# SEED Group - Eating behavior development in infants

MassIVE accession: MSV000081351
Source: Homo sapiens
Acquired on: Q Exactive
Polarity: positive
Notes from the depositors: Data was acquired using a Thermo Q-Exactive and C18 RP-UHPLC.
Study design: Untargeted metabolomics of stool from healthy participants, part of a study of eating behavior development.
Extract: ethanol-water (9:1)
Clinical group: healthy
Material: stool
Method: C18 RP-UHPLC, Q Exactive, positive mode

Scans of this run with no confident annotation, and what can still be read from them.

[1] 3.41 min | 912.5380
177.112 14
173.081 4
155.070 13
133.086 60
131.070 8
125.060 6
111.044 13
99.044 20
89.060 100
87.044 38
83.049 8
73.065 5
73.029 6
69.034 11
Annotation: Low-mass fragments fit 155.070 C8H11O3+, 131.070 C6H11O3+, 125.060 C7H9O2+, 111.044 C6H7O2+, 99.044 C5H7O2+, 89.060 C4H9O2+, 87.044 C4H7O2+, 83.049 C5H7O+, 73.029 C3H5O2+, 69.034 C4H5O+. Commonly read as 89.060 (polyethylene glycol unit), though other structures fit. Formula: undetermined. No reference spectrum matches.

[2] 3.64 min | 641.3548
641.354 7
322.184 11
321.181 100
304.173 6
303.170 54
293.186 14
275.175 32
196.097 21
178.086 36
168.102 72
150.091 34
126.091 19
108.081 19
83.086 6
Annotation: Ion formula probably C34H49N4O8+. This ion alone may not settle the call. Confidence 0.75.
Fragment ions: m/z 83.086 C6H11+; m/z 108.081 C7H10N+; m/z 126.091 C7H12NO+; m/z 150.091 C9H12NO+; m/z 168.102 C9H14NO2+; m/z 178.086 C10H12NO2+; m/z 196.097 C10H14NO3+; m/z 275.175 C16H23N2O2+; m/z 293.186 C16H25N2O3+; m/z 303.170 C17H23N2O3+; m/z 321.181 C17H25N2O4+; m/z 641.354 precursor

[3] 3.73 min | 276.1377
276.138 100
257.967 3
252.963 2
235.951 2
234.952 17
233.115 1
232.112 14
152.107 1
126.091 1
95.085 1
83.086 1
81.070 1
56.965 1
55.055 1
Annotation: Ion formula probably C19H18NO+.

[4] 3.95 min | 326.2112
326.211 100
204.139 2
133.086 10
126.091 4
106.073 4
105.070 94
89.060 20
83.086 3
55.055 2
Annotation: Ion formula probably C21H28NO2+. Confidence 0.51.
Fragment ions: m/z 105.070 C8H9+; m/z 326.211 precursor

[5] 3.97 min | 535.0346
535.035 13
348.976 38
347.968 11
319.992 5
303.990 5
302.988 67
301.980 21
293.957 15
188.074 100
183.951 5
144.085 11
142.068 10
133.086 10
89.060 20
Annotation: Low-mass fragments fit 89.060 C4H9O2+. Commonly read as 89.060 (polyethylene glycol unit), though other structures fit. Formula: undetermined. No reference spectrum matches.

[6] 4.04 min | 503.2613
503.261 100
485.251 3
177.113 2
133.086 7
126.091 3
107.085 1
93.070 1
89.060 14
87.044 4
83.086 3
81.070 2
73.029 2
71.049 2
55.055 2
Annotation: Ion formula probably C26H40NaO8+. Confidence 0.60.
Fragment ions: m/z 55.055 C4H7+; m/z 71.049 C4H7O+; m/z 73.029 C3H5O2+; m/z 81.070 C6H9+; m/z 83.086 C6H11+; m/z 87.044 C4H7O2+; m/z 89.060 C4H9O2+; m/z 93.070 C7H9+; m/z 107.085 C8H11+; m/z 485.251 C26H38NaO7+ (loss of H2O); m/z 503.261 precursor

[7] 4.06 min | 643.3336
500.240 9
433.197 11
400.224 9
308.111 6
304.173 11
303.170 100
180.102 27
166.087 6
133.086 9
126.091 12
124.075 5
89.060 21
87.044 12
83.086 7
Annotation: Ion C33H47N4O9+, likely [M+H]+ of C33H46N4O9; structure open. Confidence 0.78.
Fragment ions: m/z 83.086 C6H11+; m/z 87.044 C4H7O2+; m/z 124.075 C7H10NO+; m/z 126.091 C7H12NO+; m/z 166.087 C9H12NO2+; m/z 180.102 C10H14NO2+; m/z 303.170 C17H23N2O3+; m/z 400.224 C22H30N3O4+; m/z 433.197 C22H29N2O7+; m/z 500.240 C26H34N3O7+

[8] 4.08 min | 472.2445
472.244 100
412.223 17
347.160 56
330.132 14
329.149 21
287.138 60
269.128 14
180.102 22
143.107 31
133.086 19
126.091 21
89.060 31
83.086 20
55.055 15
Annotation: Ion C25H34N3O6+, likely [M+H]+ of C25H33N3O6; structure open. A better scan would help confirm this. Confidence 0.84.
Fragment ions: m/z 55.055 C4H7+; m/z 83.086 C6H11+; m/z 126.091 C7H12NO+; m/z 143.107 C8H15O2+; m/z 180.102 C10H14NO2+; m/z 269.128 C16H17N2O2+; m/z 287.138 C16H19N2O3+; m/z 329.149 C18H21N2O4+; m/z 347.160 C18H23N2O5+; m/z 412.223 C23H30N3O4+ (loss of C2H4O2); m/z 472.244 precursor

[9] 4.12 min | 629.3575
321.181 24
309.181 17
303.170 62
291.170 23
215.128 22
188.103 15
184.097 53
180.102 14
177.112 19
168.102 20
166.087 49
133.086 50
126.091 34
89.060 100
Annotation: Ion formula probably C33H49N4O8+. Confidence 0.59.
Fragment ions: m/z 126.091 C7H12NO+; m/z 166.087 C9H12NO2+; m/z 168.102 C9H14NO2+; m/z 180.102 C10H14NO2+; m/z 184.097 C9H14NO3+; m/z 188.103 C7H14N3O3+; m/z 215.128 C11H19O4+; m/z 291.170 C16H23N2O3+; m/z 303.170 C17H23N2O3+; m/z 309.181 C16H25N2O4+; m/z 321.181 C17H25N2O4+

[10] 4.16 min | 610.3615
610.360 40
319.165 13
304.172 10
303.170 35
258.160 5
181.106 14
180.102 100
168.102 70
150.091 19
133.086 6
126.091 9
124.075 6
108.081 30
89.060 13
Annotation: Ion formula probably C33H48N5O6+. Confidence 0.73.
Fragment ions: m/z 108.081 C7H10N+; m/z 124.075 C7H10NO+; m/z 126.091 C7H12NO+; m/z 150.091 C9H12NO+; m/z 168.102 C9H14NO2+; m/z 180.102 C10H14NO2+; m/z 258.160 C15H20N3O+; m/z 303.170 C17H23N2O3+; m/z 319.165 C17H23N2O4+; m/z 610.360 precursor

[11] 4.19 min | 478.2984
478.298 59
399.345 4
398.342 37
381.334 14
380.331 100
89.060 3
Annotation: Ion formula probably C27H44NO4S+. Confidence 0.63.
Fragment ions: m/z 380.331 C27H42N+ (loss of H2O4S); m/z 398.342 C27H44NO+ (loss of SO3); m/z 478.298 precursor

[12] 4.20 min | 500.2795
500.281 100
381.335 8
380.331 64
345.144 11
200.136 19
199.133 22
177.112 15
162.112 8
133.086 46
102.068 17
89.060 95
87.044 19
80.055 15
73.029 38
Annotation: Ion formula probably C27H43NNaO4S+. This ion alone may not settle the call. Confidence 0.75.
Fragment ions: m/z 73.029 C3H5O2+; m/z 87.044 C4H7O2+; m/z 162.112 C7H16NO3+; m/z 199.133 C11H19O3+; m/z 500.281 precursor

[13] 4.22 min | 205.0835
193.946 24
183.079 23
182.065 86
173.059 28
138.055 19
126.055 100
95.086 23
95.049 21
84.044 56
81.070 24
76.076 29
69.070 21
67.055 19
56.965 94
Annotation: Low-mass fragments fit 126.055 C6H8NO2+, 95.086 C7H11+, 95.049 C6H7O+, 84.044 C4H6NO+, 81.070 C6H9+, 76.076 C3H10NO+, 69.070 C5H9+, 67.055 C5H7+. Commonly read as 84.044 (glutamate or glutamine fragment), though other structures fit. Formula: undetermined. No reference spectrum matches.

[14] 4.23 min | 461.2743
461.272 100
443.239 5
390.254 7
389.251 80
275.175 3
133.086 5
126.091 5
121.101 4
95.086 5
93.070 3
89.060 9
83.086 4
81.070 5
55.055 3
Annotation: Ion C21H42NaO9+, likely [M+Na]+ of C21H42O9; structure open. A better scan would help confirm this. Confidence 0.76.
Ranked candidates for C21H42O9 [M+Na]+: CCCCCCOCCOCCOCCOCCOCCOCCOCCC(=O)O (28%); CC(O)COC(C)COC(C)COC(C)COC(C)COC(C)COCCC(=O)O (12%); not listed (60%)
Fragment ions: m/z 55.055 C4H7+; m/z 81.070 C6H9+; m/z 83.086 C6H11+; m/z 89.060 C4H9O2+; m/z 95.086 C7H11+; m/z 121.101 C9H13+; m/z 389.251 C18H38NaO7+ (loss of C3H4O2); m/z 461.272 precursor

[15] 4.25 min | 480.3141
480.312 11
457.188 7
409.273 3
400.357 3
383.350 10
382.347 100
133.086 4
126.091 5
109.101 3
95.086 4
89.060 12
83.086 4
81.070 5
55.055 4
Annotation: Ion formula probably C27H46NO4S+. Confidence 0.63.
Fragment ions: m/z 81.070 C6H9+; m/z 83.086 C6H11+; m/z 126.091 C7H12NO+; m/z 382.347 C27H44N+ (loss of H2O4S); m/z 480.312 precursor

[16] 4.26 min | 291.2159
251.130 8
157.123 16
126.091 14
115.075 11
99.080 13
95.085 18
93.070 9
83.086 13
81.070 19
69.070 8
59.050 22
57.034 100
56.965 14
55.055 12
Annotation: Ion C15H31O5+, likely [M+H]+ of C15H30O5; structure open. Confidence 0.80.
Ranked candidates for C15H30O5 [M+H]+: C=CCOCC(C)OCC(C)OCC(C)OCC(C)O (38%); 2-[2-[2-(2-prop-2-enoxypropoxy)propoxy]propoxy]propan-1-ol, C=CCOC(C)COC(C)COC(C)COC(C)CO (23%); C=CCOCC(CC)(CO)COCC(CC)(CO)CO (3%); not listed (36%)
Fragment ions: m/z 55.055 C4H7+; m/z 57.034 C3H5O+; m/z 59.050 C3H7O+; m/z 69.070 C5H9+; m/z 81.070 C6H9+; m/z 83.086 C6H11+; m/z 93.070 C7H9+; m/z 95.085 C7H11+; m/z 99.080 C6H11O+; m/z 115.075 C6H11O2+; m/z 157.123 C9H17O2+

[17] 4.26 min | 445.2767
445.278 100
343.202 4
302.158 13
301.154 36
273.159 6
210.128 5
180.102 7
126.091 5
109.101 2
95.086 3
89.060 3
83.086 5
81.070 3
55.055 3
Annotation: The ion is C21H42NaO8+. This ion alone may not settle the call.

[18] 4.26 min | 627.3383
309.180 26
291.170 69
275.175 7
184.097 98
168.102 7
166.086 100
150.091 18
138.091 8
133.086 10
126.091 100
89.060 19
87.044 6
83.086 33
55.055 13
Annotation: Ion formula probably C33H47N4O8+. Confidence 0.81.
Fragment ions: m/z 55.055 C4H7+; m/z 83.086 C6H11+; m/z 87.044 C4H7O2+; m/z 126.091 C7H12NO+; m/z 138.091 C8H12NO+; m/z 150.091 C9H12NO+; m/z 166.086 C9H12NO2+; m/z 168.102 C9H14NO2+; m/z 184.097 C9H14NO3+; m/z 275.175 C16H23N2O2+; m/z 291.170 C16H23N2O3+; m/z 309.180 C16H25N2O4+

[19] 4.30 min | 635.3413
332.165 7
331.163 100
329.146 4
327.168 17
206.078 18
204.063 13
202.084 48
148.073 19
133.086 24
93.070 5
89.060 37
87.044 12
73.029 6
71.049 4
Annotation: Low-mass fragments fit 89.060 C4H9O2+, 87.044 C4H7O2+, 73.029 C3H5O2+. Commonly read as 89.060 (polyethylene glycol unit), though other structures fit. Formula: undetermined. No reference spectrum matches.

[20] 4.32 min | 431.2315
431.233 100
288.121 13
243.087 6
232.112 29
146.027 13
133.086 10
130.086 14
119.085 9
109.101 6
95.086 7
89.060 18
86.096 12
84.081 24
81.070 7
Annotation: Low-mass fragments fit 119.085 C9H11+, 109.101 C8H13+, 95.086 C7H11+, 89.060 C4H9O2+, 86.096 C5H12N+, 84.081 C5H10N+, 81.070 C6H9+. Commonly read as 89.060 (polyethylene glycol unit), 86.096 (leucine or isoleucine immonium), 84.081 (lysine or pipecolate immonium), though other structures fit. Formula: undetermined. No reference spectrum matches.

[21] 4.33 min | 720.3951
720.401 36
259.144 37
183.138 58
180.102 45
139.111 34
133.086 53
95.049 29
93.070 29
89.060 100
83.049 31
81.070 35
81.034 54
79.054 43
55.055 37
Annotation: Low-mass fragments fit 95.049 C6H7O+, 93.070 C7H9+, 89.060 C4H9O2+, 83.049 C5H7O+, 81.070 C6H9+, 81.034 C5H5O+, 79.054 C6H7+, 55.055 C4H7+. Commonly read as 89.060 (polyethylene glycol unit), though other structures fit. Candidate ion formulas, none certain: C38H58NO12+ (score 0.48, explains 95%). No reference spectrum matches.

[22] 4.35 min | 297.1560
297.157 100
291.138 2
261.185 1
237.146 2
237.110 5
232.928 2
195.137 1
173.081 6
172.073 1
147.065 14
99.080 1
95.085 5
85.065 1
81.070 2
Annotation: Low-mass fragments fit 95.085 C7H11+, 85.065 C5H9O+, 81.070 C6H9+. Candidate ion formulas, none certain: C13H21N4O4+ (score 0.14, explains 79%). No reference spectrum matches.

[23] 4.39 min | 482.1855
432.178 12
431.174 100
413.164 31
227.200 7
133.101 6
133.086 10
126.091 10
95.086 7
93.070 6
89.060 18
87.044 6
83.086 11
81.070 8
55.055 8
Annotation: Candidate ion formulas, none certain: C19H32NO13+ (score 0.90, explains 95%). Under C19H32NO13+: main product ions: 413.164 C16H29O12+, 227.200 C14H27O2+, 95.086 C7H11+, 93.070 C7H9+, 89.060 C4H9O2+, 87.044 C4H7O2+, 83.086 C6H11+, 81.070 C6H9+, 55.055 C4H7+. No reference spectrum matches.

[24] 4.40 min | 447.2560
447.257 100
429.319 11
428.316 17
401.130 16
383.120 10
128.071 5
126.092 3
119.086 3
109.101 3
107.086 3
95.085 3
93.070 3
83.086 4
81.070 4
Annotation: The ion is C20H40NaO9+. This ion alone may not settle the call.

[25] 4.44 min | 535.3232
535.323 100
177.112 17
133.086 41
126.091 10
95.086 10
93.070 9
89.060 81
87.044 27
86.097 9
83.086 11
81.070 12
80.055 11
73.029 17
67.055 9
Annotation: Low-mass fragments fit 126.091 C7H12NO+, 95.086 C7H11+, 93.070 C7H9+, 89.060 C4H9O2+, 87.044 C4H7O2+, 86.097 C5H12N+, 83.086 C6H11+, 81.070 C6H9+, 73.029 C3H5O2+, 67.055 C5H7+. Commonly read as 89.060 (polyethylene glycol unit), though other structures fit. Candidate ion formulas, none certain: C25H47N2O10+ (score 0.18, explains 92%). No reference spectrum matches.

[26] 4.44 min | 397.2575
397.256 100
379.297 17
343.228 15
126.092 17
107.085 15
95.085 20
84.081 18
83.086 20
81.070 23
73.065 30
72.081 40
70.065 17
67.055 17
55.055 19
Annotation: Low-mass fragments fit 126.092 C7H12NO+, 107.085 C8H11+, 95.085 C7H11+, 84.081 C5H10N+, 83.086 C6H11+, 81.070 C6H9+, 73.065 C4H9O+, 72.081 C4H10N+, 70.065 C4H8N+, 67.055 C5H7+, 55.055 C4H7+. Commonly read as 84.081 (lysine or pipecolate immonium), 70.065 (proline immonium), though other structures fit. Formula: undetermined. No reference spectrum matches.

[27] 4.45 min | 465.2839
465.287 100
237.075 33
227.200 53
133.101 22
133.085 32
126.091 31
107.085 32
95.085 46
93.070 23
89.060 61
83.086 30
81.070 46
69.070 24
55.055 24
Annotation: Low-mass fragments fit 126.091 C7H12NO+, 107.085 C8H11+, 95.085 C7H11+, 93.070 C7H9+, 89.060 C4H9O2+, 83.086 C6H11+, 81.070 C6H9+, 69.070 C5H9+, 55.055 C4H7+. Commonly read as 89.060 (polyethylene glycol unit), though other structures fit. Formula: undetermined. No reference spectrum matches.

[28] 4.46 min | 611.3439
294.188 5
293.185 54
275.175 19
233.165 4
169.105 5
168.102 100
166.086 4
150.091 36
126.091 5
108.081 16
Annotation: Ion formula probably C33H47N4O7+. Confidence 0.85.
Fragment ions: m/z 108.081 C7H10N+; m/z 126.091 C7H12NO+; m/z 150.091 C9H12NO+; m/z 166.086 C9H12NO2+; m/z 168.102 C9H14NO2+; m/z 275.175 C16H23N2O2+; m/z 293.185 C16H25N2O3+

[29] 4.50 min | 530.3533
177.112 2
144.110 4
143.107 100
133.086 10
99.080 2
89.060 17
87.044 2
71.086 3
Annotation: Tentatively CCCCCC(=O)OCCOCCOCCOCCOCCOCCOCCOCCOCCO (C24H48O11, [M+NH4]+). Confidence 0.68.
Ranked candidates for C24H48O11 [M+NH4]+: CCCCCC(=O)OCCOCCOCCOCCOCCOCCOCCOCCOCCO (68%); not listed (32%)
Fragment ions: m/z 89.060 C4H9O2+; m/z 143.107 C8H15O2+
